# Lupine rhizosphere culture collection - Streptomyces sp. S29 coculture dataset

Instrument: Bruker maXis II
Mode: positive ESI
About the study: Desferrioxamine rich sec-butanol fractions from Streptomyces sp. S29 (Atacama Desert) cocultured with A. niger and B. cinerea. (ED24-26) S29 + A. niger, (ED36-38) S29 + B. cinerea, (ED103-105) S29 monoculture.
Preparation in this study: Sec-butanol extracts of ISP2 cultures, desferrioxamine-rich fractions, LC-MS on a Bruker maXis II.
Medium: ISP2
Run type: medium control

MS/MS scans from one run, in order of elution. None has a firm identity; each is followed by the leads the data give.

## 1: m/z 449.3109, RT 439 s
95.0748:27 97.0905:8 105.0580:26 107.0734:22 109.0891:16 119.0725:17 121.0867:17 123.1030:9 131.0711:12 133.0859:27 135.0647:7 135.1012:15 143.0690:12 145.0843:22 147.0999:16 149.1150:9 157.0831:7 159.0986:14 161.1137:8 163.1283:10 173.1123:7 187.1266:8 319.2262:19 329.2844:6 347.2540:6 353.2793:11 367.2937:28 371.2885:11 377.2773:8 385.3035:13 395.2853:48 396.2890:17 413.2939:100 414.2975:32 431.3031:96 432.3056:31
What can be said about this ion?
Low-mass fragments fit 135.1012 C6H15O3+, 133.0859 C6H13O3+, 131.0711 C6H11O3+, 121.0867 C5H13O3+. Formula: undetermined. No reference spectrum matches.

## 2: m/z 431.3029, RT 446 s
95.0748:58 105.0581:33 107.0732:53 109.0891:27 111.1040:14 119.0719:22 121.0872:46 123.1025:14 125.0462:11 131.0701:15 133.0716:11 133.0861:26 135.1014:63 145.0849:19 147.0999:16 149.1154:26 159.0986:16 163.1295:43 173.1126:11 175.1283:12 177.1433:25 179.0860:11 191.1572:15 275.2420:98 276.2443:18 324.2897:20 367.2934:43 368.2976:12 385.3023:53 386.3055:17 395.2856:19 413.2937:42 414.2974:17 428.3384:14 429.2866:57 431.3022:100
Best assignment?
Low-mass fragments fit 135.1014 C6H15O3+, 133.0861 C6H13O3+, 131.0701 C6H11O3+. Formula: undetermined. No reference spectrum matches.

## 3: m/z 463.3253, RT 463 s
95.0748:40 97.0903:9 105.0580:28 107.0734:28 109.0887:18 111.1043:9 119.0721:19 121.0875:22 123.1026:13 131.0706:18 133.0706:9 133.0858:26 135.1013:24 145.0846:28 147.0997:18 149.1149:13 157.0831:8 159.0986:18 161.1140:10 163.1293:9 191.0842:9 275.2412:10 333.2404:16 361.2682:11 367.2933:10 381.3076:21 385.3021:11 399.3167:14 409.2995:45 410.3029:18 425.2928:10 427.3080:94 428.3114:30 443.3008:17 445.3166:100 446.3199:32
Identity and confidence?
Low-mass fragments fit 135.1013 C6H15O3+, 133.0858 C6H13O3+, 131.0706 C6H11O3+. Formula: undetermined. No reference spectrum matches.

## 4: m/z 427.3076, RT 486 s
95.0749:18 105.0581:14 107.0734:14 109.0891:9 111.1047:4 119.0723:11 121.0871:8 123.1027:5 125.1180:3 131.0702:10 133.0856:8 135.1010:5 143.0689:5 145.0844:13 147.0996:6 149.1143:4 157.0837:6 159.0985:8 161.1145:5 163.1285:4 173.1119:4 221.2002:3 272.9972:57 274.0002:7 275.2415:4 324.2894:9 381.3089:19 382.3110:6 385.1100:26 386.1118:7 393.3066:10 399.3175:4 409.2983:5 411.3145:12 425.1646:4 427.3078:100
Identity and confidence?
Low-mass fragments fit 135.1010 C6H15O3+, 131.0702 C6H11O3+. Formula: undetermined. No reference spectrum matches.

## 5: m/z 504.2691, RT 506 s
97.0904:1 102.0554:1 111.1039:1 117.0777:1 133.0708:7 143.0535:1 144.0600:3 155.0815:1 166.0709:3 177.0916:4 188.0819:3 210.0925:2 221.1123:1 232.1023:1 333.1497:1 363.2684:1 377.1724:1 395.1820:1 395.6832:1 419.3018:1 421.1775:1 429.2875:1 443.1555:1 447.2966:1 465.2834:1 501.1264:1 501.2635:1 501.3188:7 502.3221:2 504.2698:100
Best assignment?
Low-mass fragments fit 155.0815 C7H11N2O2+, 102.0554 C4H8NO2+. Formula: undetermined. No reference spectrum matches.

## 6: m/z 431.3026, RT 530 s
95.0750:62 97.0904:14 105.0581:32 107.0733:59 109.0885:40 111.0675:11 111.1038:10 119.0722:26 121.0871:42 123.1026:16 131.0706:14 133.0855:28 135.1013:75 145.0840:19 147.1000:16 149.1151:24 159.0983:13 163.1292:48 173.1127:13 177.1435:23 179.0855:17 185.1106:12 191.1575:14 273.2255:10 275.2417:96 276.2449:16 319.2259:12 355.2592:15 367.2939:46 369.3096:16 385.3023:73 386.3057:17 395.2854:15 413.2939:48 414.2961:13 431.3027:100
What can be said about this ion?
Low-mass fragments fit 135.1013 C6H15O3+, 131.0706 C6H11O3+. Formula: undetermined. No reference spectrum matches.

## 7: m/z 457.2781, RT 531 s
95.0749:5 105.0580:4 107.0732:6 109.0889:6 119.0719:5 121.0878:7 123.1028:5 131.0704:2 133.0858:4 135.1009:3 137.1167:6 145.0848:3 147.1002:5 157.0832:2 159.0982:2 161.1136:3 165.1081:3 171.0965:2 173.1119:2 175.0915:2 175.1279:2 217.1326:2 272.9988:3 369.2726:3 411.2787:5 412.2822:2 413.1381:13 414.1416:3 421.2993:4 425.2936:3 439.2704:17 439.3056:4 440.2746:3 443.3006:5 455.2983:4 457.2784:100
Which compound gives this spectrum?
Mass differences fit HCl to 421.2993. Low-mass fragments fit 135.1009 C6H15O3+, 133.0858 C6H13O3+, 131.0704 C6H11O3+. Formula: undetermined. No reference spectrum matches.

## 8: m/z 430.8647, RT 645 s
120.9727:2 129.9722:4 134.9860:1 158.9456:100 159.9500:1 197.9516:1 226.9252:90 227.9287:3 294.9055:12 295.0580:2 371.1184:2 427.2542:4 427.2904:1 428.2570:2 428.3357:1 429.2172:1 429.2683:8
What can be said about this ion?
Reads as inorganic or metal-containing ion.

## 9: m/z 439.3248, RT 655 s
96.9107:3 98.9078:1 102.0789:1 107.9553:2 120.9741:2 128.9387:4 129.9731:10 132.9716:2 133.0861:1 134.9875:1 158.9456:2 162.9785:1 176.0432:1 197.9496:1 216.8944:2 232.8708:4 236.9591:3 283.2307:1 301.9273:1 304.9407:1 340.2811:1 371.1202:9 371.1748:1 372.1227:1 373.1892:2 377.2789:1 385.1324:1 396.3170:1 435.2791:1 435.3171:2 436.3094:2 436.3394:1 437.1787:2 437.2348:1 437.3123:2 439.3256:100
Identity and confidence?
Mass differences fit HNCO to 396.3170. Low-mass fragments fit 133.0861 C6H13O3+. Formula: undetermined. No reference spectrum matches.
